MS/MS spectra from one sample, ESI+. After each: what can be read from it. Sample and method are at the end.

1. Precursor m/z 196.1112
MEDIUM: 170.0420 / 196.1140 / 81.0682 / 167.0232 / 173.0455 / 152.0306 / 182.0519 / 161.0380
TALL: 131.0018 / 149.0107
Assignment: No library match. No confident formula. Retention time: 8.0 min.

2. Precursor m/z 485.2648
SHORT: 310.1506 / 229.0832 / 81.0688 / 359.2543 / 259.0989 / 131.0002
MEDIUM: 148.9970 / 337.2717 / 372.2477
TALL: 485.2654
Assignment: Tentatively CCCCCC=CCC=CCCCCCCCC(=O)OCC(O)COP(=O)(O)OCC or a related isomer (C23H43O7P, [M+Na]+). (p = 0.50). Retention time: 8.0 min.
Structure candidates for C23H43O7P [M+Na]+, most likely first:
- CCCCCC=CCC=CCCCCCCCC(=O)OCC(O)COP(=O)(O)OCC, p=0.23
- CCCCCC=CCC=CCCCCCCCC(=O)OCC(O)COP(=O)(OC)OC (in silico), p=0.09
- something else, p=0.68
Peaks:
- 148.9970 = C2H7NaO4P+
- 337.2717 = C19H38NaO3+
- 359.2543 = C21H36NaO3+
- 485.2654 = precursor

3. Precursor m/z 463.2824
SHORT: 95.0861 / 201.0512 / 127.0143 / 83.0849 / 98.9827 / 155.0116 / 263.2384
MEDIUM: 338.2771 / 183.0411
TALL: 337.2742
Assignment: Tentatively CCCCCC=CCC=CCCCCCCCC(=O)OCC(O)COP(=O)(O)OCC or a related isomer (C23H43O7P, [M+H]+). Likely class: Glycerophospholipids. (p = 0.53). Retention time: 8.1 min.
Structure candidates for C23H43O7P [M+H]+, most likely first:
- CCCCCC=CCC=CCCCCCCCC(=O)OCC(O)COP(=O)(O)OCC, p=0.41
- CCCCCC=CCC=CCCCCCCCC(=O)OC(CO)COP(=O)(O)OCC (in silico), p=0.05
- something else, p=0.54
Peaks:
- 95.0861 = C7H11+
- 183.0411 = C5H12O5P+
- 201.0512 = C5H14O6P+
- 337.2742 = C21H37O3+

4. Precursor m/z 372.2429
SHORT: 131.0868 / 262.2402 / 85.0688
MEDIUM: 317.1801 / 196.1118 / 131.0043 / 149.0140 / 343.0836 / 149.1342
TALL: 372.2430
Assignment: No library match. No confident formula. Retention time: 8.1 min.

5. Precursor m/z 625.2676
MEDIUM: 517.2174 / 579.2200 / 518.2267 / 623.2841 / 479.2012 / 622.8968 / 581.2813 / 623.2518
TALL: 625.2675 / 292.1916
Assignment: Best ion formula, uncertain: C35H37N4O7+. A better scan would help confirm this. Retention time: 8.1 min.

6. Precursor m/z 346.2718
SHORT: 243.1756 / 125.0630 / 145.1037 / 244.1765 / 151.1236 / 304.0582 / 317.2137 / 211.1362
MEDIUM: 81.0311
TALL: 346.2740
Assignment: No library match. No confident formula. Retention time: 8.1 min.

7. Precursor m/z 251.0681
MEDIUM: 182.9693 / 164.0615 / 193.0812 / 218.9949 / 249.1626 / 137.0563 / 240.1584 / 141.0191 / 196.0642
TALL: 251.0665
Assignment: Ion formula C14H12NaO3+; adduct and structure open. This ion alone may not settle the call. Some main peaks are unassigned, so the spectrum may be mixed. Retention time: 8.1 min.

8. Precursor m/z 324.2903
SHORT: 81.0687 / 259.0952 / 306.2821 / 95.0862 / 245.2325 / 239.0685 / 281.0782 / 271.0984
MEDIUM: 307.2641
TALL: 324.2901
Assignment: Likely formula C20H37NO2 ([M+H]+, ion C20H38NO2+). Retention time: 8.2 min.

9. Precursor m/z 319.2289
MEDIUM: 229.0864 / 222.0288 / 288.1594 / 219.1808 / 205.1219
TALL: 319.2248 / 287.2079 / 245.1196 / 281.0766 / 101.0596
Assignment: Best ion formula, uncertain: C20H31O3+. A better scan would help confirm this. Some main peaks are unassigned, so the spectrum may be mixed. Retention time: 8.2 min.

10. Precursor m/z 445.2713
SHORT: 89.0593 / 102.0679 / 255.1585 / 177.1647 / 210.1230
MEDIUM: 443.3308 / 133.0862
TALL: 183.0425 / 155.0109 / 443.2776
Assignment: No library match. No confident formula. By mass alone: 133.0862 C6H13O3+, 89.0593 C4H9O2+. Retention time: 8.2 min.

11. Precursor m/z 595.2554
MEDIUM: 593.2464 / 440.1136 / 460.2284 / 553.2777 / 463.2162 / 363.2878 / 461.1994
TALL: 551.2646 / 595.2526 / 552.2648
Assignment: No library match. No confident formula. Precursor loses CO2 to 551.2646. Retention time: 8.2 min.

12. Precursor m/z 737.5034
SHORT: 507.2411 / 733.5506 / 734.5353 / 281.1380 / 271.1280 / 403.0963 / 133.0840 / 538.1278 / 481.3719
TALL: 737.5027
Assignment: Best ion formula, uncertain: C36H74NaO13+. This ion alone may not settle the call. Retention time: 8.2 min.

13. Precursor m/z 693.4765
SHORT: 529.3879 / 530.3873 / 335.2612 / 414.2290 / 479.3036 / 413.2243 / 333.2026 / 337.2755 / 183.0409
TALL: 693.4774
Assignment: Best ion formula, uncertain: C34H70NaO12+. This ion alone may not settle the call. Retention time: 8.3 min.

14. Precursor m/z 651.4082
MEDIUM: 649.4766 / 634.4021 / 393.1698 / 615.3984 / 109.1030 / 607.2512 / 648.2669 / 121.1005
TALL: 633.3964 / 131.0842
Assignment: Best ion formula, uncertain: C36H59O10+. A better scan would help confirm this. Some main peaks are unassigned, so the spectrum may be mixed. Retention time: 8.4 min.

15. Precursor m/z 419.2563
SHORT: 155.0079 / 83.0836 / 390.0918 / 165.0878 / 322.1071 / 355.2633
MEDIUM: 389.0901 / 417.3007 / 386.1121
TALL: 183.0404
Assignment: Best ion formula, uncertain: C21H40O6P+. A better scan would help confirm this. Retention time: 8.4 min.

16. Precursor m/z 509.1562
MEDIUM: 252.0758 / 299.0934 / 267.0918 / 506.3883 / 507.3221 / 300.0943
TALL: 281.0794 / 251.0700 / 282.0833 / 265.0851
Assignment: Best ion formula, uncertain: C26H30KO8+. A better scan would help confirm this. (p = 0.79). Retention time: 8.4 min.
Peaks:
- 251.0700 = C16H11O3+
- 265.0851 = C17H13O3+

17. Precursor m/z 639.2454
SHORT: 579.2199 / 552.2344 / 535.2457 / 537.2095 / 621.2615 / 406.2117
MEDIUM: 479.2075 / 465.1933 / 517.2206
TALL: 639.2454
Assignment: Ion formula C35H35N4O8+; adduct and structure open. A better scan would help confirm this. Retention time: 8.4 min.

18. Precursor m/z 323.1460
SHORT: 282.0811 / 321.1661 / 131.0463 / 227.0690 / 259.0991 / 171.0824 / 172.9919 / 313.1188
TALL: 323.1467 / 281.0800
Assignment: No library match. No confident formula. Retention time: 8.4 min.

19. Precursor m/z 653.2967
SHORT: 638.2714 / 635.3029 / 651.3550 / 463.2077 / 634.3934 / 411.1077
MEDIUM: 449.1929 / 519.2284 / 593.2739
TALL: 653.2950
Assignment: Likely formula C37H40N4O7 ([M+H]+, ion C37H41N4O7+). A better scan would help confirm this. (p = 0.72). Retention time: 8.4 min.
Peaks:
- 411.1077 = C23H15N4O4+
- 449.1929 = C25H27N3O5+•
- 463.2077 = C35H27O+
- 519.2284 = C33H31N2O4+
- 593.2739 = C35H37N4O5+ (loss of C2H4O2)
- 638.2714 = C36H38N4O7+•
- 653.2950 = precursor

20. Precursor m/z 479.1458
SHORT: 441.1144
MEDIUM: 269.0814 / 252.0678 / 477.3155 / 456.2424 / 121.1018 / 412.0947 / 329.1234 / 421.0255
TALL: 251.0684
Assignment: Best ion formula, uncertain: C28H24NaO6+. A better scan would help confirm this. (p = 0.78). Retention time: 8.5 min.
Peaks:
- 121.1018 = C9H13+
- 251.0684 = C14H12NaO3+
- 269.0814 = C16H13O4+

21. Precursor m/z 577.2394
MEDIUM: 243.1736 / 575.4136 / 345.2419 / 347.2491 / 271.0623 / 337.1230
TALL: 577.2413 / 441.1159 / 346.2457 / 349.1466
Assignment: Best ion formula, uncertain: C31H38NaO9+. A better scan would help confirm this. Retention time: 8.5 min.

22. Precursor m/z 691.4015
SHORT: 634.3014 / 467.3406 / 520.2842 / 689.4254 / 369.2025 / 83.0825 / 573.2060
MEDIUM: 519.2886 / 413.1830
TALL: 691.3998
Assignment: Best ion formula, uncertain: C36H60NaO11+. A better scan would help confirm this. Retention time: 8.6 min.

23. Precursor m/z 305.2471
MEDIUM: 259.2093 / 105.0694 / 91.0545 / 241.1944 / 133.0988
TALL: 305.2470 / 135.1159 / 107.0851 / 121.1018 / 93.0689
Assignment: Ion formula C20H33O2+; adduct and structure open. Retention time: 8.6 min.

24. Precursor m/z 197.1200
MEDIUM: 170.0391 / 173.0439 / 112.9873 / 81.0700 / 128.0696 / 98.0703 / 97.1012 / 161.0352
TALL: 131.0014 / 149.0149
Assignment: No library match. No confident formula. Retention time: 8.6 min.

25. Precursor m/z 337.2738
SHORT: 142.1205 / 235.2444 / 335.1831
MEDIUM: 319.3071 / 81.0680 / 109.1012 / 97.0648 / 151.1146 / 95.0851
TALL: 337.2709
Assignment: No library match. No confident formula. By mass alone: 109.1012 C8H13+, 97.0648 C6H9O+, 95.0851 C7H11+. Retention time: 8.7 min.

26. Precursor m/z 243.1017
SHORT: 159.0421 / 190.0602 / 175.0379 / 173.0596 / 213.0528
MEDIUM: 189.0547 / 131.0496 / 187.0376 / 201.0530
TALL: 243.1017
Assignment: Ion formula C15H15O3+; adduct and structure open. A better scan would help confirm this. (p = 0.97). Retention time: 8.7 min.
Structure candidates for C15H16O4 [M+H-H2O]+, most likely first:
- Auraptenol, C=C(C)C(O)Cc1c(OC)ccc2ccc(=O)oc12, p=0.18
- Micromarin F, COc1ccc2ccc(=O)oc2c1CC=C(C)CO, p=0.08
- Isomeranzin, COc1ccc2ccc(=O)oc2c1CC(=O)C(C)C, p=0.03
- something else, p=0.71
Peaks:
- 131.0496 = C9H7O+
- 173.0596 = C11H9O2+ (loss of C4H6O)
- 189.0547 = C11H9O3+ (loss of C4H6)
- 243.1017 = precursor

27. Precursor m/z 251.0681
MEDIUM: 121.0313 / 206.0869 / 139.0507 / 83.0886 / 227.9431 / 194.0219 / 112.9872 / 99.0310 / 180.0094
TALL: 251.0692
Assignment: Best ion formula, uncertain: C14H12NaO3+. A better scan would help confirm this. Retention time: 8.7 min.

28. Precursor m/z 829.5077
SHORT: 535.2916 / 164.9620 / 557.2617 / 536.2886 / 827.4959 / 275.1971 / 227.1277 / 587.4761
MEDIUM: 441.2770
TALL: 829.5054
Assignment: Best ion formula, uncertain: C45H74NaO12+. Retention time: 8.7 min.

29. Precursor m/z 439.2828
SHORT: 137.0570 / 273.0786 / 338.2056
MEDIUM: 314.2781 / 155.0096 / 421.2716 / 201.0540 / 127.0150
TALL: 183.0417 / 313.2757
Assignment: Best ion formula, uncertain: C21H44O7P+. This ion alone may not settle the call. (p = 0.73). Retention time: 8.7 min.
Peaks:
- 127.0150 = C2H8O4P+
- 155.0096 = C3H8O5P+
- 183.0417 = C5H12O5P+
- 421.2716 = C21H42O6P+ (loss of H2O)

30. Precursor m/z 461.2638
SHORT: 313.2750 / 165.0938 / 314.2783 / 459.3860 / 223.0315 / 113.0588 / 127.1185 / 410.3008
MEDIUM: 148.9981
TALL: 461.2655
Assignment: Best ion formula, uncertain: C21H43NaO7P+. Retention time: 8.8 min.

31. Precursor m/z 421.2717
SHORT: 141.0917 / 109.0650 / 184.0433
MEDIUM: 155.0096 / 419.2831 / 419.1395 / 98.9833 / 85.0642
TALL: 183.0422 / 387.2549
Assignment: Best ion formula, uncertain: C21H42O6P+. A better scan would help confirm this. (p = 0.79). Retention time: 8.8 min.
Structure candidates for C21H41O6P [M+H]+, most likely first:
- CCCCCCCCCCCCCCCC(=O)OC=CCOP(=O)(O)OCC, p=0.15
- CCCCCCCC=CCCCCCCCCC1OCC(COP(=O)(O)O)O1, p=0.09
- CPA(18:0/0:0), CCCCCCCCCCCCCCCCCC(=O)OCC1COP(=O)(O)O1, p=0.08
- CCCCCCCCC=CCCCCCCCC1OCC(COP(=O)(O)O)O1, p=0.05
- something else, p=0.63
Peaks:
- 85.0642 = C5H9O+
- 98.9833 = H4O4P+
- 109.0650 = C7H9O+
- 141.0917 = C8H13O2+
- 155.0096 = C3H8O5P+
- 183.0422 = C5H12O5P+

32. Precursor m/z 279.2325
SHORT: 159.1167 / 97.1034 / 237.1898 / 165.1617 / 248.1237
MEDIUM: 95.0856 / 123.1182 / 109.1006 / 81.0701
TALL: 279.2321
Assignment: Ion formula C18H31O2+; adduct and structure open. A better scan would help confirm this. Retention time: 8.9 min.

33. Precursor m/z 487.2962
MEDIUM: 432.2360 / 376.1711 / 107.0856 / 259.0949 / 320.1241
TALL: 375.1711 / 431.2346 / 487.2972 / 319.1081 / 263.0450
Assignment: [M+H]+ of C29H43O4P; best candidate, uncertain: CC(C)(C)c1cc2c(c(C(C)(C)C)c1)OP(=O)(O)Oc1c(cc(C(C)(C)C)cc1C(C)(C)C)C2. Likely class: Organic phosphoric acids and derivatives. (p = 0.52). Retention time: 8.9 min.
Structure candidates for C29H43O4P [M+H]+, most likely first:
- CC(C)(C)c1cc2c(c(C(C)(C)C)c1)OP(=O)(O)Oc1c(cc(C(C)(C)C)cc1C(C)(C)C)C2, p=0.52
- COP1(=O)Oc2c(cc(C(C)(C)C)cc2C(C)(C)C)-c2cc(C(C)(C)C)cc(C(C)(C)C)c2O1, p=0.03
- CC(C)(C)c1cc(C(C)(C)C)c2cc1Cc1cc(c(C(C)(C)C)cc1C(C)(C)C)OP(=O)(O)O2, p=0.03
- something else, p=0.42
Peaks:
- 107.0856 = C8H11+
- 319.1081 = C17H20O4P+
- 375.1711 = C21H28O4P+
- 431.2346 = C25H36O4P+ (loss of C4H8)
- 487.2972 = precursor

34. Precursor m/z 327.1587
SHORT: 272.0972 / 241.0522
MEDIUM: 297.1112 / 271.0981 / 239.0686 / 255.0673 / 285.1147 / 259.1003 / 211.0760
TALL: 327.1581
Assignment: Ion formula C20H23O4+; adduct and structure open. A better scan would help confirm this. Retention time: 8.9 min.

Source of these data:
Source: Citrus sinensis
MS platform: maXis 4G
Preparation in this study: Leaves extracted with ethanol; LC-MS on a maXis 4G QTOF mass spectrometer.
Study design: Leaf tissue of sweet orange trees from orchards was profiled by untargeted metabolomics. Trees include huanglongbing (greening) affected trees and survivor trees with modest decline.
Material: leaf
Extract: ethanol
Method: maXis 4G LC-MS
Title: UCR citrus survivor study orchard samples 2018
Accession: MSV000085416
